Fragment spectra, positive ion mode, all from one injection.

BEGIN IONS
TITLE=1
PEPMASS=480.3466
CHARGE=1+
60.0812 7 C3H10N+
86.0965 39 C5H12N+
104.1070 100 C5H14NO+
105.1104 5
125.0000 22 C2H6O4P+
126.0222 6
165.0911 8 C10H13O2+
181.0262 15 C5H10O5P+
184.0735 29 C5H15NO4P+
240.0993 10 C8H19NO5P+
464.2837 5
480.3455 38 C24H51NO6P+ (precursor)
END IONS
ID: Ion C24H51NO6P+, likely [M+H]+ of C24H50NO6P; structure open. A better scan would help confirm this. Retention time: 317 s.

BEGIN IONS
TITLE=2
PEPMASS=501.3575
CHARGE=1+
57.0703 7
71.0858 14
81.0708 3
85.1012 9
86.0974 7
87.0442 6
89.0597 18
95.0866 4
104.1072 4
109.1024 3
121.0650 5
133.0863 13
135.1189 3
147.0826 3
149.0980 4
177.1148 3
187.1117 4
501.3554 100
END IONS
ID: Small ions: 133.0863 C6H13O3+, 104.1072 C5H14NO+, 95.0866 C7H11+, 89.0597 C4H9O2+, 87.0442 C4H7O2+, 86.0974 C5H12N+, 85.1012 C6H13+, 81.0708 C6H9+, 71.0858 C5H11+, 57.0703 C4H9+. Possible markers: 133.0863 (polyethylene glycol unit), 104.1072 (choline), 89.0597 (polyethylene glycol unit). Retention time: 319 s.

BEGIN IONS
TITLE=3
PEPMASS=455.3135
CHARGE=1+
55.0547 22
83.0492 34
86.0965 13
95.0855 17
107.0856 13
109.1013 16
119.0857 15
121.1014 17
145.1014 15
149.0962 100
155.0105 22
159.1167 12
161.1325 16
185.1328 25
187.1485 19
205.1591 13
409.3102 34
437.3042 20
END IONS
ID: Mass differences fit H2O to 437.3042, CH2O2 to 409.3102. Small ions: 161.1325 C12H17+, 159.1167 C12H15+, 145.1014 C11H13+, 121.1014 C9H13+, 119.0857 C9H11+, 109.1013 C8H13+, 107.0856 C8H11+, 95.0855 C7H11+, 86.0965 C5H12N+, 55.0547 C4H7+. Retention time: 320 s.

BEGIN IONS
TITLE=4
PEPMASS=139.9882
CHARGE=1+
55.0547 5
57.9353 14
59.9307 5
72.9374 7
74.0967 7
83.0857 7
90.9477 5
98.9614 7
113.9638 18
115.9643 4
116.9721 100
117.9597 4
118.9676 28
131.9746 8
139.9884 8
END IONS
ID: Likely inorganic or metal-containing ion. Retention time: 321 s.

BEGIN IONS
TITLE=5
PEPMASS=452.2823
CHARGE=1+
69.0702 9 C5H9+
74.0061 24 C2H4NS+
81.0700 21 C6H9+
93.0699 7 C7H9+
95.0855 18 C7H11+
107.0856 10 C8H11+
109.1013 16 C8H13+
120.0116 21 C3H6NO2S+
120.9955 8 C3H5O3S+
121.1014 11 C9H13+
123.1169 8 C9H15+
135.1170 8 C10H15+
138.0223 14 C3H8NO3S+
149.1327 8 C11H17+
162.0220 100 C5H8NO3S+
163.0257 6
180.0327 11 C5H10NO4S+
END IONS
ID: [M+H]+ of C25H41NO4S; best candidate, uncertain: CC(=O)NC(CS(=O)CC=C(C)CCC=C(C)CCC=C(C)CCC=C(C)C)C(=O)O. Retention time: 323 s.
Possible structures for C25H41NO4S [M+H]+ (probability): CC(=O)NC(CS(=O)CC=C(C)CCC=C(C)CCC=C(C)CCC=C(C)C)C(=O)O, p=52% | something else, p=48%

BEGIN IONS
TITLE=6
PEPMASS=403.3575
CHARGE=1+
56.0500 31
74.0239 41
75.0265 30
81.0701 51 C6H9+
95.0856 63 C7H11+
107.0855 25 C8H11+
109.1013 47 C8H13+
121.1014 26 C9H13+
135.1171 29 C10H15+
147.1170 25 C11H15+
166.0534 100
175.1482 24 C13H19+
189.1642 27 C14H21+
203.1797 25 C15H23+
215.1793 24 C16H23+
340.2847 91
385.3472 81 C27H45O+ (loss of H2O)
386.3509 33
END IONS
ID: Ion formula C27H47O2+; adduct and structure open. Likely class: Steroids and steroid derivatives. Retention time: 323 s.
Possible structures for C27H46O2 [M+H]+ (probability): 26-hydroxycholesterol, CC(CO)CCCC(C)C1CCC2C3CC=C4CC(O)CCC4(C)C3CCC12C, p=32% | cholest-5-ene-3beta,24-diol, CC(C)C(O)CCC(C)C1CCC2C3CC=C4CC(O)CCC4(C)C3CCC12C, p=8% | 25-Hydroxycholesterol, CC(CCCC(C)(C)O)C1CCC2C3CC=C4CC(O)CCC4(C)C3CCC12C, p=7% | CCCC(O)C(C)C1CCC2C3CC=C4CC(O)(CC)CCC4(C)C3CCC12C, p=7% | CC(CCC(C)(C)O)C1CCC2C3CC=C4CC(C)(O)CCC4(C)C3CCC12C, p=6% | something else, p=40%

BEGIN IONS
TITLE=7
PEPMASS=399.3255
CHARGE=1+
72.0810 51
81.0700 57 C6H9+
83.0856 25 C6H11+
95.0855 70 C7H11+
107.0856 41 C8H11+
109.1013 51 C8H13+
118.0864 51
121.1013 43 C9H13+
133.1014 30 C10H13+
135.1170 52 C10H15+
147.1169 41 C11H15+
149.1326 35 C11H17+
161.1325 52 C12H17+
175.1483 32 C13H19+
189.1641 33 C14H21+
203.1797 27 C15H23+
215.1794 37 C16H23+
399.3257 100 C27H43O2+ (precursor)
END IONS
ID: Ion C27H43O2+, likely [M+H-2H2O]+ of C27H46O4; structure open. Retention time: 324 s.
Possible structures (probability): 3beta,7beta-Dihydroxy-5beta-cholestan-26-oic acid, CC(CCCC(C)C1CCC2C3C(O)CC4CC(O)CCC4(C)C3CCC12C)C(=O)O as [M+H-2H2O]+, p=21% | 3-hydroxy-5-cholestenoic acid, CC(CCCC(C)C1CCC2C3CC=C4CC(O)CCC4(C)C3CCC12C)C(=O)O as [M+H-H2O]+, p=20% | something else, p=59%

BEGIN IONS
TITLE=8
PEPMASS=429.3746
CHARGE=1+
85.0285 26 C4H5O2+
149.0963 100 C10H13O+
150.0996 11
429.3772 5 C29H49O2+ (precursor)
END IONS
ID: Ion C29H49O2+, likely [M+H]+ of C29H48O2; structure open. Retention time: 324 s.
Possible structures for C29H48O2 [M+H]+ (probability): CC(=CCCC(C)CCCC1(C)CCc2c(C)c(O)c(C)c(C)c2O1)CCCC(C)C, p=10% | Cc1cc(C)c2c(c1C)OC(C)(CCCC(C)CCCC(C)CCCC1(C)CO1)CC2 (in silico), p=3% | something else, p=87%

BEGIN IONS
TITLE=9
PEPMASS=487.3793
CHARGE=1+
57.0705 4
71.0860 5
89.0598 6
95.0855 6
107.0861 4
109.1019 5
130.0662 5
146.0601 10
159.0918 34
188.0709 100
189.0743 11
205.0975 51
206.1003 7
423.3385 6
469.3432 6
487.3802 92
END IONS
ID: Small ions: 159.0918 C10H11N2+, 95.0855 C7H11+, 89.0598 C4H9O2+. Possible markers: 159.0918 (tryptophan immonium). Retention time: 325 s.

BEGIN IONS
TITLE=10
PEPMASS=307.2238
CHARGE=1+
57.0704 8 C4H9+
67.0547 10 C5H7+
69.0703 9 C5H9+
71.0859 8 C5H11+
81.0701 17 C6H9+
83.0857 10 C6H11+
85.1020 5 C6H13+
93.0701 6 C7H9+
95.0856 23 C7H11+
97.1014 7 C7H13+
107.0858 7 C8H11+
109.1013 14 C8H13+
121.1027 5
123.1182 5
149.0236 29
149.1346 5
151.1136 4
307.2240 100 C17H32NaO3+ (precursor)
END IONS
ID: Ion formula C17H32NaO3+; adduct and structure open. Another ion of the same compound would help confirm this. Retention time: 325 s.

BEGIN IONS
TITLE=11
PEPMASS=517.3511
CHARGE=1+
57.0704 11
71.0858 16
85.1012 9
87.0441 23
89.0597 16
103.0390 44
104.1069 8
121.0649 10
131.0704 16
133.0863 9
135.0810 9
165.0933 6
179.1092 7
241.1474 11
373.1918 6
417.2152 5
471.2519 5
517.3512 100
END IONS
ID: Small ions: 135.0810 C9H11O+, 104.1069 C5H14NO+, 103.0390 C4H7O3+, 89.0597 C4H9O2+, 87.0441 C4H7O2+, 85.1012 C6H13+, 71.0858 C5H11+, 57.0704 C4H9+. Possible markers: 104.1069 (choline), 89.0597 (polyethylene glycol unit). Retention time: 326 s.

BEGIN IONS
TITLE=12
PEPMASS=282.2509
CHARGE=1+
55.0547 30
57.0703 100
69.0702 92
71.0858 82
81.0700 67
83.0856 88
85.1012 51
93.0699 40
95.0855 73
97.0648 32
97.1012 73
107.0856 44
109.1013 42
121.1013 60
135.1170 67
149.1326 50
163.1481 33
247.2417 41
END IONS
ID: Ion formula probably C18H33O2+. The selected precursor is its M+1 isotope peak. Retention time: 326 s.

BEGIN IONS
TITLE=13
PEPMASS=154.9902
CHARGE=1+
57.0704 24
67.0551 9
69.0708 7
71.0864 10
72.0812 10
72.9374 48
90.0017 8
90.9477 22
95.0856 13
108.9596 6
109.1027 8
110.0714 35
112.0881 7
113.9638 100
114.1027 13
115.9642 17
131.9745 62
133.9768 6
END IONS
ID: Probably not a sample metabolite as such: iron adduct ion, FeC4H7N2O+. Retention time: 326 s.

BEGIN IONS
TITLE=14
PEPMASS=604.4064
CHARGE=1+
57.0704 22 C4H9+
69.0702 9 C5H9+
71.0858 34 C5H11+
85.1013 22 C6H13+
87.0441 58 C4H7O2+
89.0597 19 C4H9O2+
103.0390 100 C4H7O3+
121.0650 15 C8H9O+
131.0705 19 C6H11O3+
133.0861 13 C6H13O3+
147.0673 10
165.0911 10 C10H13O2+
175.0968 12 C8H15O4+
247.2054 13 C17H27O+
248.2454 9
266.2557 11
291.2312 17 C19H31O2+
447.3470 8 C28H47O4+
END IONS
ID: [M+NH4]+ of C31H54O10; best candidate, uncertain: CCCCCCCCCc1ccc(OCCOCCOCCOCCOCCOCCOCCOCC(=O)O)cc1. Retention time: 327 s.
Possible structures for C31H54O10 [M+NH4]+ (probability): CCCCCCCCCc1ccc(OCCOCCOCCOCCOCCOCCOCCOCC(=O)O)cc1, p=70% | CCC(C)CCC(CC)c1ccc(OCCOCCOCCOCCOCCOCCOCCOCC(=O)O)cc1, p=5% | something else, p=25%

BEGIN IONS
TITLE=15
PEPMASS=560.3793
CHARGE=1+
57.0704 13 C4H9+
71.0858 25 C5H11+
85.1013 17 C6H13+
87.0442 54 C4H7O2+
89.0598 21 C4H9O2+
103.0391 100 C4H7O3+
121.0649 20 C8H9O+
131.0706 31 C6H11O3+
133.0862 13 C6H13O3+
135.0808 9 C9H11O+
147.0672 9
147.0824 6
165.0912 15 C10H13O2+
175.0966 14 C8H15O4+
209.1175 6 C12H17O3+
247.2053 11 C17H27O+
285.1698 9 C15H25O5+
291.2311 14 C19H31O2+
END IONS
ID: [M+NH4]+ of C29H50O9; a weak lead is CCCCCCCCCc1ccc(OCCOCCOCCOCCOCCOCCOCC(=O)O)cc1 or something close to it. Retention time: 327 s.
Possible structures for C29H50O9 [M+NH4]+ (probability): CCCCCCCCCc1ccc(OCCOCCOCCOCCOCCOCCOCC(=O)O)cc1, p=36% | CCC(C)CCC(CC)c1ccc(OCCOCCOCCOCCOCCOCCOCC(=O)O)cc1, p=8% | something else, p=56%

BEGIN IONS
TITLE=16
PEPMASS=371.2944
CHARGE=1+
62.0605 100
67.0547 46 C5H7+
71.0858 58 C5H11+
81.0701 80 C6H9+
89.0607 47
93.0700 58 C7H9+
95.0855 83 C7H11+
107.0856 59 C8H11+
109.1013 67 C8H13+
121.0650 78 C8H9O+
121.1014 50 C9H13+
133.1016 44 C10H13+
135.1169 51 C10H15+
147.1169 48 C11H15+
165.0914 47 C10H13O2+
227.1279 81
355.2640 44 C24H35O2+ (loss of CH4)
371.2970 99 C25H39O2+ (precursor)
END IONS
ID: Ion formula C25H39O2+; adduct and structure open. Retention time: 327 s.

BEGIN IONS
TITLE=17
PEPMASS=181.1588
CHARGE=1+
55.0548 36 C4H7+
69.0702 40 C5H9+
81.0700 45 C6H9+
83.0857 58 C6H11+ (loss of C6H10O)
93.0699 22 C7H9+ (loss of C5H12O)
95.0855 37 C7H11+ (loss of C5H10O)
97.0649 20 C6H9O+ (loss of C6H12)
97.1012 39 C7H13+ (loss of C5H8O)
107.0856 40 C8H11+ (loss of C4H10O)
109.1013 18 C8H13+ (loss of C4H8O)
111.0806 17 C7H11O+ (loss of C5H10)
113.9638 100
121.1014 34 C9H13+ (loss of C3H8O)
131.9745 52
141.9588 21
159.9692 26
163.1481 87 C12H19+ (loss of H2O)
181.1588 78 C12H21O+ (precursor)
END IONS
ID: Ion formula C12H21O+; adduct and structure open. Retention time: 328 s.

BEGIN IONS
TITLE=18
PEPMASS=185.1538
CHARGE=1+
55.0547 41 C4H7+
57.0704 26 C4H9+
69.0702 100 C5H9+
81.0700 29 C6H9+
83.0856 97 C6H11+
93.0699 45 C7H9+ (loss of C4H12O2)
95.0856 25 C7H11+ (loss of C4H10O2)
97.0648 30 C6H9O+ (loss of C5H12O)
97.1012 25 C7H13+ (loss of C4H8O2)
107.0856 41 C8H11+ (loss of C3H10O2)
109.1013 21 C8H13+ (loss of C3H8O2)
111.0806 25 C7H11O+ (loss of C4H10O)
117.9800 22
121.1013 30 C9H13+ (loss of C2H8O2)
126.0552 19
149.1326 100 C11H17+ (loss of 2 H2O)
150.1360 16
167.1431 34 C11H19O+ (loss of H2O)
END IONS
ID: [M+H]+ of C11H20O2; probably delta-Undecalactone, CCCCCCC1CCCC(=O)O1 or a near isomer. Retention time: 329 s.
Possible structures (probability): delta-Undecalactone, CCCCCCC1CCCC(=O)O1 as [M+H]+, p=21% | 11-hydroxyundecanoic acid, O=C(O)CCCCCCCCCCO as [M+H-H2O]+, p=6% | CCCCCCC1(C)CCC(=O)O1 as [M+H]+, p=4% | something else, p=69%

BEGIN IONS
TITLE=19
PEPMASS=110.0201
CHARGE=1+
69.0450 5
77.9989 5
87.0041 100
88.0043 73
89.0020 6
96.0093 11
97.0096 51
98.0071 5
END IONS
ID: Probably not a sample metabolite as such: magnesium adduct ion, MgC2H4N3O+. A better scan would help confirm this. Retention time: 329 s.

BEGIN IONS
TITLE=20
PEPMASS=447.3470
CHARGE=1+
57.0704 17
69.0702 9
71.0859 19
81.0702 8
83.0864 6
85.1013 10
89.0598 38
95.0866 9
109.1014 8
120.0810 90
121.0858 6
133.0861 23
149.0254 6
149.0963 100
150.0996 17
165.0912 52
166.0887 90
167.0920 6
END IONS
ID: Small ions: 120.0810 C8H10N+, 109.1014 C8H13+, 95.0866 C7H11+, 89.0598 C4H9O2+, 85.1013 C6H13+, 83.0864 C6H11+, 81.0702 C6H9+, 71.0859 C5H11+, 69.0702 C5H9+, 57.0704 C4H9+. Possible markers: 120.0810 (phenylalanine immonium), 89.0598 (polyethylene glycol unit). Retention time: 330 s.

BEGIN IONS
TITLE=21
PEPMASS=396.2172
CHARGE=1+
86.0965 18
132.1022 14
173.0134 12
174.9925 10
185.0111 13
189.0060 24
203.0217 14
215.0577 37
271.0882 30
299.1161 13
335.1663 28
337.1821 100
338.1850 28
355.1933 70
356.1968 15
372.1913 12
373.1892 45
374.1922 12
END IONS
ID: Small ions: 86.0965 C5H12N+. Possible markers: 86.0965 (leucine or isoleucine immonium). Retention time: 331 s.

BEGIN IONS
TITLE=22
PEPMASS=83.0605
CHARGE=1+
56.0500 100 C3H6N+ (loss of HCN)
57.0533 4
83.0605 49 C4H7N2+ (precursor)
END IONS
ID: Ion C4H7N2+, likely [M+H]+ of C4H6N2; structure open. Retention time: 333 s.
Possible structures for C4H6N2 [M+H]+ (probability): Fomepizole, Cc1cn[nH]c1, p=15% | 4-methylimidazole, Cc1cnc[nH]1, p=8% | 1-Methylimidazole, Cn1ccnc1, p=8% | 2-Methylimidazole, Cc1ncc[nH]1, p=4% | something else, p=65%

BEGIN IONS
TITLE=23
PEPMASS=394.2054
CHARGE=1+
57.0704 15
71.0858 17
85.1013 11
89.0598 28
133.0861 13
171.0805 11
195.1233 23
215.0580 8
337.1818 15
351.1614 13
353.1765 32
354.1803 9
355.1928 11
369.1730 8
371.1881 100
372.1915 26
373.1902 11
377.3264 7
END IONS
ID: Ion formula probably C17H32NO9+. This spectrum alone may not be enough to confirm it. Some main peaks are unassigned, so the spectrum may be mixed. Retention time: 333 s.

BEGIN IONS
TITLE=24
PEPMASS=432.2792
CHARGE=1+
67.0551 13 C5H7+
69.0703 14 C5H9+
81.0701 31 C6H9+
83.0857 19 C6H11+
95.0856 35 C7H11+
97.1012 22 C7H13+
107.0859 16 C8H11+
109.1013 28 C8H13+
111.1170 10 C8H15+
119.0858 77 C9H11+
121.1028 12
123.1170 14 C9H15+
126.0222 41 C2H8NO3S+
135.0807 26 C9H11O+
135.1171 11 C10H15+
307.2624 100 C20H35O2+
308.2657 29
432.2776 10 C22H42NO5S+ (precursor)
END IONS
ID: Ion C22H42NO5S+, likely [M+H]+ of C22H41NO5S; structure open. Retention time: 333 s.

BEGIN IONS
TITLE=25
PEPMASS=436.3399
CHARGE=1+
57.0704 57 C4H9+
67.0546 69 C5H7+
71.0858 52 C5H11+
81.0700 87 C6H9+
89.0598 100
91.0543 65 C7H7+
93.0699 85 C7H9+
95.0856 86 C7H11+
105.0700 55 C8H9+
107.0857 50 C8H11+
109.1014 54 C8H13+
119.0857 64 C9H11+
121.1012 52 C9H13+
131.0858 71 C10H11+
133.0863 78
133.1013 57 C10H13+
145.1013 53 C11H13+
239.1487 68
END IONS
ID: Tentatively the lipid MG 23:5 (C26H42O4, [M+NH4]+). Retention time: 333 s.

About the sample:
Sample origin: Mus musculus
Instrument: Q-Exactive
Preparation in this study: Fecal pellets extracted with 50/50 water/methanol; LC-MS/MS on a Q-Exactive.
Run details: treatment: room air control; dose: 8 weeks; genotype: LDLR knockout; medium: high-fat diet; cage: 3; time: collection 2; extract: 50/50 water/methanol; material: feces; latitude and longitude as deposited: 32.84 N, 117.26 W; setting: On counter
Data set: Mouse Fecal Metabolites
